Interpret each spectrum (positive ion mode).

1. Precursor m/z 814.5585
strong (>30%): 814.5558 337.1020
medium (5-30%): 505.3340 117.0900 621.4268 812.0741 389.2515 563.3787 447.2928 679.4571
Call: Tentative composition C42H82NNaO10P+. This scan alone may not settle the call. RT = 8.8 min

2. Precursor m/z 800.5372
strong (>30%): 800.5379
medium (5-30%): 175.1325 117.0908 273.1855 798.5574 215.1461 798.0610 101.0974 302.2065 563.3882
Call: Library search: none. No confident formula. Low-mass fragments fit 117.0908 C6H13O2+. RT = 8.8 min

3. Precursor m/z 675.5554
strong (>30%): 357.2780 [C24H37O2+]
medium (5-30%): 365.1342 283.2623 [C18H35O2+] 358.2802 339.2681 [C24H35O+] 337.1045 375.2873 [C24H39O3+] 284.2659 265.2529 [C18H33O+]
weak (<5%): 135.1168 [C10H15+]
Call: Tentative composition C42H75O6+. (p = 0.68). RT = 8.9 min.
Chance of each structure for C42H74O6 [M+H]+: 7% CCCCCCC(O)CCCCCCCCCCC(=O)OC1CCC2(C)C(CCC3C2CC(O)C2(C)C(C(C)CCC(=O)O)CCC32)C1 (in silico); 4% CCCCCCC(O)CCCCCCCCCCC(=O)OC1CCC2(C)C(C1)CC(O)C1C2CCC2(C)C(C(C)CCC(=O)O)CCC12 (in silico); 89% other

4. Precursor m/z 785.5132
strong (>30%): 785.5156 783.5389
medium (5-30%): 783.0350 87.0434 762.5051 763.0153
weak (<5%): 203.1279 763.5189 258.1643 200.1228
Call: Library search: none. No confident formula. Low-mass fragments fit 87.0434 C4H7O2+. RT = 8.9 min

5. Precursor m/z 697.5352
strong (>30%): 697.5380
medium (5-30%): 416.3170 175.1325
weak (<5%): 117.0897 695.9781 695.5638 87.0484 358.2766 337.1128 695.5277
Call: Tentative composition C42H74NaO6+. This ion alone may not settle the call. RT = 8.9 min

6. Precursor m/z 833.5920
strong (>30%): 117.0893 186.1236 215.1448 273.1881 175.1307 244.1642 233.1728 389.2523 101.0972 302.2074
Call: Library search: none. No confident formula. RT = 8.9 min

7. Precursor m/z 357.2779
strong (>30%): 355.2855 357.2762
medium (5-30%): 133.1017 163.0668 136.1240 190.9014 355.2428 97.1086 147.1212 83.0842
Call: Ion formula C24H37O2+; adduct and structure open. This scan alone may not settle the call. Some main peaks are unassigned, so the spectrum may be mixed. RT = 8.9 min

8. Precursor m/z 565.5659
strong (>30%): 565.5677 [C36H73N2O2+ (precursor)] 282.2795 [C18H36NO+] 310.3109 [C20H40NO+]
medium (5-30%): 327.3363 [C20H43N2O+] 311.3152 283.2840 299.3068 309.3276 563.3828 281.2954 [C18H37N2+]
Call: Likely N-[2-(hexadecanoylamino)ethyl]octadecanamide, CCCCCCCCCCCCCCCCCC(=O)NCCNC(=O)CCCCCCCCCCCCCCC or a close isomer (C36H72N2O2, [M+H]+). Likely class: Fatty Acyls. This scan alone may not settle the call. (p = 0.71). RT = 8.9 min.
Chance of each structure for C36H72N2O2 [M+H]+: 71% N-[2-(hexadecanoylamino)ethyl]octadecanamide, CCCCCCCCCCCCCCCCCC(=O)NCCNC(=O)CCCCCCCCCCCCCCC; 29% other

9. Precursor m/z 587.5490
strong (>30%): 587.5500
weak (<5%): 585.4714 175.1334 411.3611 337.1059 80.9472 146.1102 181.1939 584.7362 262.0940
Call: Tentative composition C36H72N2NaO2+. This ion alone may not settle the call. RT = 9.0 min

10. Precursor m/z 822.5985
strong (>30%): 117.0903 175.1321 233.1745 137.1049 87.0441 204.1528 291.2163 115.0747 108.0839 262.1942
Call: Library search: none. No confident formula. Low-mass fragments fit 87.0441 C4H7O2+. RT = 9.0 min

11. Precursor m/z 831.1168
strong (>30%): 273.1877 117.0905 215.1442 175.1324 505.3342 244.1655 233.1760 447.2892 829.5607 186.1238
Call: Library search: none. No confident formula. RT = 9.0 min

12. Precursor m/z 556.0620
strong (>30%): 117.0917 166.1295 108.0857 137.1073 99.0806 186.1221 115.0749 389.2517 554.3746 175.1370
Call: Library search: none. No confident formula. Low-mass fragments fit 137.1073 C8H13N2+, 99.0806 C6H11O+. RT = 9.0 min

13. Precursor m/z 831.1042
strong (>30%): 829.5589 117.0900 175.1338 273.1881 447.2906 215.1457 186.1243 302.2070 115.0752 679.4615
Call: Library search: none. No confident formula. Low-mass fragments fit 115.0752 C6H11O2+. RT = 9.0 min

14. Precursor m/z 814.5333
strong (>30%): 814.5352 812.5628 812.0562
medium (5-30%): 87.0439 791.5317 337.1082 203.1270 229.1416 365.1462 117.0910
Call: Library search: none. No confident formula. Low-mass fragments fit 117.0910 C6H13O2+, 87.0439 C4H7O2+. RT = 9.0 min

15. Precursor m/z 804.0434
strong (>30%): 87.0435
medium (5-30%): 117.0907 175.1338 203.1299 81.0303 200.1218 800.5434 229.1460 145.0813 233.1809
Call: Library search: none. No confident formula. Low-mass fragments fit 117.0907 C6H13O2+, 87.0435 C4H7O2+. RT = 9.0 min

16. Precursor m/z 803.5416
strong (>30%): 87.0439 [C4H7O2+]
medium (5-30%): 117.0893 200.1210 233.1738 [C12H25O4+] 229.1411 [C10H22NaO4+] 101.0976 203.1289 258.1613 [C17H22O2+•] 801.5608 215.1440
Call: Tentative composition C48H76NaO8+. This scan alone may not settle the call. (p = 0.75). RT = 9.0 min

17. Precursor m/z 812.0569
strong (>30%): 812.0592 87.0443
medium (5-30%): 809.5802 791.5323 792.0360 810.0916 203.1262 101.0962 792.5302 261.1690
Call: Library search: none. No confident formula. Low-mass fragments fit 101.0962 C6H13O+, 87.0443 C4H7O2+. RT = 9.1 min

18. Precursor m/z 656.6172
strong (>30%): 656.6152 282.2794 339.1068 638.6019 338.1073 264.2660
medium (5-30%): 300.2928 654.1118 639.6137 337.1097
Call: Likely the lipid Cer 40:0;O4 (C40H81NO5, [M+H]+). RT = 9.1 min

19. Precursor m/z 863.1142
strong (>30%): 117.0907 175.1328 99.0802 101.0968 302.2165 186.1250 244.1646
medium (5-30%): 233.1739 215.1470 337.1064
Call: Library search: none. No confident formula. Low-mass fragments fit 117.0907 C6H13O2+, 99.0802 C6H11O+. RT = 9.1 min

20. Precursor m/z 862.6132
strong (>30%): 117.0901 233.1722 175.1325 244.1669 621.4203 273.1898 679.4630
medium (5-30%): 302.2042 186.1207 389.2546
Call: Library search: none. No confident formula. RT = 9.1 min

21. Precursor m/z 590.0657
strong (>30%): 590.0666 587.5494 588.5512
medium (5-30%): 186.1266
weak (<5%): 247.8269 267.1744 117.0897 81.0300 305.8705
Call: Likely inorganic or metal-containing ion. (p = 0.80). RT = 9.1 min

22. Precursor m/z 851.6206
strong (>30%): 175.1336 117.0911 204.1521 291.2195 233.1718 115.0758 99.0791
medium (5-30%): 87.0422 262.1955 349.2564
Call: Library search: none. No confident formula. Low-mass fragments fit 117.0911 C6H13O2+, 115.0758 C6H11O2+. RT = 9.1 min

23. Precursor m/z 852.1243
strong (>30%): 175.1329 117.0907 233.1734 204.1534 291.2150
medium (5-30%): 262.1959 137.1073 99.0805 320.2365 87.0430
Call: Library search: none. No confident formula. Low-mass fragments fit 137.1073 C8H13N2+, 117.0907 C6H13O2+, 99.0805 C6H11O+, 87.0430 C4H7O2+. RT = 9.1 min

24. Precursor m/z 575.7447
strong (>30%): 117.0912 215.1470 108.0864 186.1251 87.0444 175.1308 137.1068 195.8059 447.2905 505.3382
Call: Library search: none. No confident formula. Low-mass fragments fit 137.1068 C8H13N2+, 117.0912 C6H13O2+, 87.0444 C4H7O2+. RT = 9.1 min

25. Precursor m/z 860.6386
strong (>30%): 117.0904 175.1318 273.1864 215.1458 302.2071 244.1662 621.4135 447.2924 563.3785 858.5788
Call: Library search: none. No confident formula. RT = 9.2 min

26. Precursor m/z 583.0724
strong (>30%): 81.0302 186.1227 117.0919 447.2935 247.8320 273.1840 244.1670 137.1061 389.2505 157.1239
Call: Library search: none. No confident formula. Low-mass fragments fit 137.1061 C8H13N2+. RT = 9.2 min

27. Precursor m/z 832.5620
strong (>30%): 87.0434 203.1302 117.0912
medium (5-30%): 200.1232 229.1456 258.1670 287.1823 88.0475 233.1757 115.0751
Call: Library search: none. No confident formula. Low-mass fragments fit 117.0912 C6H13O2+, 115.0751 C6H11O2+, 87.0434 C4H7O2+. RT = 9.2 min

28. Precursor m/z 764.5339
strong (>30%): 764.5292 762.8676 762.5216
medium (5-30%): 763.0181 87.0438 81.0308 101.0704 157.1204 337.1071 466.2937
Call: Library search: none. No confident formula. Low-mass fragments fit 101.0704 C4H9N2O+, 87.0438 C4H7O2+. RT = 9.2 min

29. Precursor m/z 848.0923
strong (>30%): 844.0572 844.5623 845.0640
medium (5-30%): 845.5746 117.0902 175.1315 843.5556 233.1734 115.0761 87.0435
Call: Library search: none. No confident formula. Low-mass fragments fit 87.0435 C4H7O2+. RT = 9.2 min

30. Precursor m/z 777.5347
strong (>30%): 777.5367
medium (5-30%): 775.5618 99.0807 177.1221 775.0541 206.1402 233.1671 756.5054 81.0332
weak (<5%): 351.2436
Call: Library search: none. No confident formula. Low-mass fragments fit 99.0807 C6H11O+, 81.0332 C5H5O+. RT = 9.3 min

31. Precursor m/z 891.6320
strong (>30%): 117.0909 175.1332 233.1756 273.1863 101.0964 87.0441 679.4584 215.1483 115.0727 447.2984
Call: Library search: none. No confident formula. Low-mass fragments fit 117.0909 C6H13O2+, 101.0964 C6H13O+, 87.0441 C4H7O2+. RT = 9.3 min

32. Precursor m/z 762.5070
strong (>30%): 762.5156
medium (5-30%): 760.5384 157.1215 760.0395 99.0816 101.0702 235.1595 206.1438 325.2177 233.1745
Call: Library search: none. No confident formula. Low-mass fragments fit 101.0702 C4H9N2O+. RT = 9.3 min

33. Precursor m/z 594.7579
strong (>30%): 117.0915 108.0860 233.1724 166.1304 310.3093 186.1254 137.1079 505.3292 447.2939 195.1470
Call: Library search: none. No confident formula. RT = 9.4 min

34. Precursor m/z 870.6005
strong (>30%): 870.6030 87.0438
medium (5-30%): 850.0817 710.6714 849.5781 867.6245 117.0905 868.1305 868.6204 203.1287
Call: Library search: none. No confident formula. Low-mass fragments fit 87.0438 C4H7O2+. RT = 9.4 min

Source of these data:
Species: Homo sapiens
MS platform: maXis
Material: feces
Study: Danone fermentation study
MassIVE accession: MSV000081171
